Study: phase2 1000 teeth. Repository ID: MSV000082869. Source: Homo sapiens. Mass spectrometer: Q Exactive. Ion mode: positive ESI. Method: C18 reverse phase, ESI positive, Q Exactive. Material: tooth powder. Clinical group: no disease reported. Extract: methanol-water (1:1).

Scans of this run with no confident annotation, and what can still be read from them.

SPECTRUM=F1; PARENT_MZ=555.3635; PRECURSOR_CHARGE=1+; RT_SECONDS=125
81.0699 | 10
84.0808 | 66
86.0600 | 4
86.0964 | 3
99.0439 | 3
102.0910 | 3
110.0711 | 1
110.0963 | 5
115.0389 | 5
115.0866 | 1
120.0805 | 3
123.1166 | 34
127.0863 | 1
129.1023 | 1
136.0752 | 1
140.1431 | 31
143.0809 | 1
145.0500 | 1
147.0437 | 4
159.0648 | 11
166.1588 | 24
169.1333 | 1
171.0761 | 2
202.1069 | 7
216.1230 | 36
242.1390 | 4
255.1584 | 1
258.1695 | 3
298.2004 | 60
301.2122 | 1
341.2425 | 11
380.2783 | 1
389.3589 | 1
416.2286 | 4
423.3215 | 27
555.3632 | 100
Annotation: Tentative composition C29H51N2O8+.
Peak formulas, by exact mass: m/z 555.3632 precursor | m/z 423.3215 C24H43N2O4+ | m/z 416.2286 C20H34NO8+ | m/z 341.2425 C18H33N2O4+ | m/z 298.2004 C16H28NO4+ | m/z 258.1695 C13H24NO4+ | m/z 242.1390 C12H20NO4+ | m/z 216.1230 C10H18NO4+ | m/z 202.1069 C9H16NO4+ | m/z 166.1588 C11H20N+ | m/z 159.0648 C7H11O4+ | m/z 147.0437 C9H7O2+ | m/z 140.1431 C9H18N+ | m/z 123.1166 C9H15+ | m/z 115.0389 C5H7O3+ | m/z 110.0963 C7H12N+ | m/z 102.0910 C5H12NO+ | m/z 99.0439 C5H7O2+ | m/z 86.0964 C5H12N+ | m/z 86.0600 C4H8NO+ | m/z 84.0808 C5H10N+ | m/z 81.0699 C6H9+

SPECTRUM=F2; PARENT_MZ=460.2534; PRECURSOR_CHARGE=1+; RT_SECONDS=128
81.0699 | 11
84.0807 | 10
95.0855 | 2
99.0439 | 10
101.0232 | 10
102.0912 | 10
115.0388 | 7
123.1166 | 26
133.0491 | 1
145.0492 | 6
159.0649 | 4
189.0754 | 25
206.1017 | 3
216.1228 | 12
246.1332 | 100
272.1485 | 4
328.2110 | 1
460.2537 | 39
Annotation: C22H38NO9+; most likely C22H37NO9 as [M+H]+. No structure assigned.
Ranked candidates for C22H37NO9 [M+H]+: COC(=O)CCC(=O)OC1CC(C)(C)N(CCOC(=O)CCC(=O)OCCO)C(C)(C)C1 (in silico) 20% | not listed 80%
Peak formulas, by exact mass: m/z 460.2537 precursor | m/z 272.1485 C13H22NO5+ | m/z 246.1332 C11H20NO5+ | m/z 216.1228 C10H18NO4+ | m/z 189.0754 C8H13O5+ | m/z 145.0492 C6H9O4+ | m/z 123.1166 C9H15+ | m/z 115.0388 C5H7O3+ | m/z 102.0912 C5H12NO+ | m/z 101.0232 C4H5O3+ | m/z 99.0439 C5H7O2+ | m/z 84.0807 C5H10N+ | m/z 81.0699 C6H9+

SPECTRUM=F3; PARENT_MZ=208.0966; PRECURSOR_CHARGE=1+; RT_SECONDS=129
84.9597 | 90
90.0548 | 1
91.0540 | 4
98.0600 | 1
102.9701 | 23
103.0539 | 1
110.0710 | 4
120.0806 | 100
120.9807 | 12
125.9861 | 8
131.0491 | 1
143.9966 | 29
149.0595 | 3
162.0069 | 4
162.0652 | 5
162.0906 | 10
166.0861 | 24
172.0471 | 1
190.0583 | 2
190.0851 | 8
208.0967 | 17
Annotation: C11H13NO3, seen as [M+H]+; assigned to N-acetylphenylalanine, CC(=O)NC(Cc1ccccc1)C(=O)O. Some main peaks are unassigned, so the spectrum may be mixed.

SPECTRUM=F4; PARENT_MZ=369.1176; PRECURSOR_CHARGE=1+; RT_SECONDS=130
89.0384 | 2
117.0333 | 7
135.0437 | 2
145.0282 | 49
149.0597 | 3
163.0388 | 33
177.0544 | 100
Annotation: [M+H]+ of C17H20O9; best candidate, uncertain: 3-O-Feruloylquinic acid, COc1cc(C=CC(=O)OC2CC(O)(C(=O)O)CC(O)C2O)ccc1O.
Ranked candidates for C17H20O9 [M+H]+: 3-O-Feruloylquinic acid, COc1cc(C=CC(=O)OC2CC(O)(C(=O)O)CC(O)C2O)ccc1O 69% | COc1ccc(C=CC(=O)OC2CC(O)(C(=O)O)CC(O)C2O)cc1O 8% | 4-Feruloylquinic acid, COc1cc(C=CC(=O)OC2C(O)CC(O)(C(=O)O)CC2O)ccc1O 4% | not listed 19%
Peak formulas, by exact mass: m/z 177.0544 C10H9O3+ | m/z 163.0388 C9H7O3+ | m/z 145.0282 C9H5O2+ | m/z 117.0333 C8H5O+

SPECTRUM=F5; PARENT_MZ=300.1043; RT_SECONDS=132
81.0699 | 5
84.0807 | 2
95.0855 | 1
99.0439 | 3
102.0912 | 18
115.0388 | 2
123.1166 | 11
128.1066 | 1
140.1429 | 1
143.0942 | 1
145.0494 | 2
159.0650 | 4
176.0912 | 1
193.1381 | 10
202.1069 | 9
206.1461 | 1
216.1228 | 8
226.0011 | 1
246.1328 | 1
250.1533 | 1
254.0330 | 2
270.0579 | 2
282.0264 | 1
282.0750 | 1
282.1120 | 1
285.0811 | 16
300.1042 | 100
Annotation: By mass alone: 115.0388 C5H7O3+, 102.0912 C5H12NO+, 99.0439 C5H7O2+, 84.0807 C5H10N+, 81.0699 C6H9+. Formula candidates: C11H19NNaO7+ (score 0.15, explains 81%).

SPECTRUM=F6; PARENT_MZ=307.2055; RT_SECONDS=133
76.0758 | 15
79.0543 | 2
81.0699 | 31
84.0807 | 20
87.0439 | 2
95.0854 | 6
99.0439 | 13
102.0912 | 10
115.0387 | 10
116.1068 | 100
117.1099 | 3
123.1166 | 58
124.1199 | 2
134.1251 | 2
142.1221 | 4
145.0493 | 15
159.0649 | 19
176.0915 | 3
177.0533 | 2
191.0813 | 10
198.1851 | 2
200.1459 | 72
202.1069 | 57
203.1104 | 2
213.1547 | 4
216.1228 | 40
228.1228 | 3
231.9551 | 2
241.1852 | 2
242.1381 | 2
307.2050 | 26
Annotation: By mass alone: 123.1166 C9H15+, 102.0912 C5H12NO+, 99.0439 C5H7O2+, 95.0854 C7H11+, 84.0807 C5H10N+, 81.0699 C6H9+, 76.0758 C3H10NO+.

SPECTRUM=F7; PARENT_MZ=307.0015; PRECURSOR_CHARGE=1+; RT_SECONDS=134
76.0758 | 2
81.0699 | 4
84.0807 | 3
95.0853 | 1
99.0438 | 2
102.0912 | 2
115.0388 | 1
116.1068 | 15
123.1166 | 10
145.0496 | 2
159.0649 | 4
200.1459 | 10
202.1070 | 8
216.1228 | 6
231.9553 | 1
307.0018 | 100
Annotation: Ion formula C10H9ClN4NaO2S+; adduct and structure open. This ion alone may not settle the call.

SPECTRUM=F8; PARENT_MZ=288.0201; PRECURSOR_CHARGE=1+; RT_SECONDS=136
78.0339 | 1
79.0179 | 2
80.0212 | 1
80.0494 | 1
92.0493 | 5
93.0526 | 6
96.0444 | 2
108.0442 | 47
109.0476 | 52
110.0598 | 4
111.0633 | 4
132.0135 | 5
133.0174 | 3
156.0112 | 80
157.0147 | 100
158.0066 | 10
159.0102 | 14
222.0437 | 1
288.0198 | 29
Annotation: Likely Cc1onc(NS(=O)(=O)c2ccc(N)cc2)c1Cl (C10H10ClN3O3S, [M+H]+).
Ranked candidates for C10H10ClN3O3S [M+H]+: Cc1onc(NS(=O)(=O)c2ccc(N)cc2)c1Cl 73% | not listed 27%
Peak formulas, by exact mass: m/z 288.0198 precursor | m/z 159.0102 C6H7O3S+ | m/z 156.0112 C6H6NO2S+ | m/z 108.0442 C6H6NO+ | m/z 92.0493 C6H6N+

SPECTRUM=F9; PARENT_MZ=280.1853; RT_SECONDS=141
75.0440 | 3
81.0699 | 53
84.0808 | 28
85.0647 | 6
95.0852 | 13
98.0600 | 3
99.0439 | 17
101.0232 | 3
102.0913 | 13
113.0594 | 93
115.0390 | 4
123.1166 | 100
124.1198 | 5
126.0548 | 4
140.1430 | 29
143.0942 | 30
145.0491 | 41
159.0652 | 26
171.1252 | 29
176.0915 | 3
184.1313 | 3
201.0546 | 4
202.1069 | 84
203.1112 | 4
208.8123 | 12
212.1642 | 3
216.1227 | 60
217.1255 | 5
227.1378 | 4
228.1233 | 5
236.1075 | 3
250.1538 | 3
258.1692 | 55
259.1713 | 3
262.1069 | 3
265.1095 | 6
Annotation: By mass alone: 140.1430 C9H18N+, 123.1166 C9H15+, 102.0913 C5H12NO+, 95.0852 C7H11+, 85.0647 C5H9O+, 84.0808 C5H10N+, 81.0699 C6H9+.

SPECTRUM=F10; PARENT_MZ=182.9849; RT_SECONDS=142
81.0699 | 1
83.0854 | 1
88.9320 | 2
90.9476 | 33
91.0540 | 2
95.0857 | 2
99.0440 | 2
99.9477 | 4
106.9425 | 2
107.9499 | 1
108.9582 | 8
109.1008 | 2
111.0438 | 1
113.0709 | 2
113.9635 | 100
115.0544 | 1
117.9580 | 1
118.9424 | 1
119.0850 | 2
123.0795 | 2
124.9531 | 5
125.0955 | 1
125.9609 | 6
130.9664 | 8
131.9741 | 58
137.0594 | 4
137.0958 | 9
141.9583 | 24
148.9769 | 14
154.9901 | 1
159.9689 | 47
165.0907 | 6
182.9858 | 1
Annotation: Likely inorganic or metal-containing ion.

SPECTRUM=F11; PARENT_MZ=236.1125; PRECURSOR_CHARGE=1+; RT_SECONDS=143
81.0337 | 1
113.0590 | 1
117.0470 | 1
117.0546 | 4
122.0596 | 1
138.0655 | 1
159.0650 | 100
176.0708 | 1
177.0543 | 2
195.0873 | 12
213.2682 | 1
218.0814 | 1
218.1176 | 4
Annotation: Likely triacetin, CC(=O)OCC(COC(C)=O)OC(C)=O (C9H14O6, [M+NH4]+).
Ranked candidates for C9H14O6 [M+NH4]+: triacetin, CC(=O)OCC(COC(C)=O)OC(C)=O 80% | 1,1-diacetyloxypropan-2-yl acetate, CC(=O)OC(C)C(OC(C)=O)OC(C)=O 4% | not listed 16%
Peak formulas, by exact mass: m/z 159.0650 C7H11O4+ loss of C2H7NO2

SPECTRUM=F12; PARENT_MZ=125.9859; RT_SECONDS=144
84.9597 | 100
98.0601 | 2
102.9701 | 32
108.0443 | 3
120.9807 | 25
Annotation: Reads as calcium adduct ion (CaC3H4NO2+).

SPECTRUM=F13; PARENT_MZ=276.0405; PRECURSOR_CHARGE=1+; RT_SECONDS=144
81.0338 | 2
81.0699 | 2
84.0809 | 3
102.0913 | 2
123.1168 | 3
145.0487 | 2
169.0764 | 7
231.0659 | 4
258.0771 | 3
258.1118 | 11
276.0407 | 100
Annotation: By mass alone: 81.0338 C5H5O+.

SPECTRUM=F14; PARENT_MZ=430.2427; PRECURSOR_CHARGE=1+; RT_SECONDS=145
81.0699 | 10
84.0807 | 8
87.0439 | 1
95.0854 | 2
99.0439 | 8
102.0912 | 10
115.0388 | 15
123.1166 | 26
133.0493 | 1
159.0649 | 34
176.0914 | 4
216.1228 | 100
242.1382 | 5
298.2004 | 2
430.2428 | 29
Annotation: Likely COC(=O)CCC(=O)OCCN1C(C)(C)CC(OC(=O)CCC(=O)OC)CC1(C)C (C21H35NO8, [M+H]+). Class: Carboxylic acids and derivatives.
Ranked candidates for C21H35NO8 [M+H]+: COC(=O)CCC(=O)OCCN1C(C)(C)CC(OC(=O)CCC(=O)OC)CC1(C)C 78% | not listed 22%
Peak formulas, by exact mass: m/z 430.2428 precursor | m/z 242.1382 C12H20NO4+ | m/z 216.1228 C10H18NO4+ | m/z 176.0914 C7H14NO4+ | m/z 159.0649 C7H11O4+ | m/z 123.1166 C9H15+ | m/z 115.0388 C5H7O3+ | m/z 102.0912 C5H12NO+ | m/z 99.0439 C5H7O2+ | m/z 84.0807 C5H10N+ tetrahydropyridinium (piperidine type) | m/z 81.0699 C6H9+

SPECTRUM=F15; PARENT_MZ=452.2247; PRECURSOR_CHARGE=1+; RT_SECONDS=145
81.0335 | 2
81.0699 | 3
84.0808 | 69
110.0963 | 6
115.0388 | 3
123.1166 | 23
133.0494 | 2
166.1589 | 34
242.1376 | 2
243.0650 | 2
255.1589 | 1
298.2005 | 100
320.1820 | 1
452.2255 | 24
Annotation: [M+Na]+ of C21H35NO8; best candidate, uncertain: COC(=O)CCC(=O)OCCN1C(C)(C)CC(OC(=O)CCC(=O)OC)CC1(C)C.
Ranked candidates for C21H35NO8 [M+Na]+: COC(=O)CCC(=O)OCCN1C(C)(C)CC(OC(=O)CCC(=O)OC)CC1(C)C 52% | not listed 48%
Peak formulas, by exact mass: m/z 452.2255 precursor | m/z 298.2005 C16H28NO4+ | m/z 166.1589 C11H20N+ | m/z 123.1166 C9H15+ | m/z 110.0963 C7H12N+ | m/z 84.0808 C5H10N+

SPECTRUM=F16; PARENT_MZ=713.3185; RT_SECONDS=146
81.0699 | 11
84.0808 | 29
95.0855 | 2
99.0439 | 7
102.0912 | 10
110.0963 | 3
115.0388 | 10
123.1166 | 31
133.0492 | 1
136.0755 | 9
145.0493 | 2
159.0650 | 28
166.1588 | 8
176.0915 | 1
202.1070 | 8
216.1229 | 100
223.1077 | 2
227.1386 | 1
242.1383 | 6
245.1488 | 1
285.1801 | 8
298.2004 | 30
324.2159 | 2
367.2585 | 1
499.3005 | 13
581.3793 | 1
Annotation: By mass alone: 166.1588 C11H20N+, 136.0755 C8H10NO+, 123.1166 C9H15+, 115.0388 C5H7O3+, 102.0912 C5H12NO+, 99.0439 C5H7O2+, 84.0808 C5H10N+, 81.0699 C6H9+.
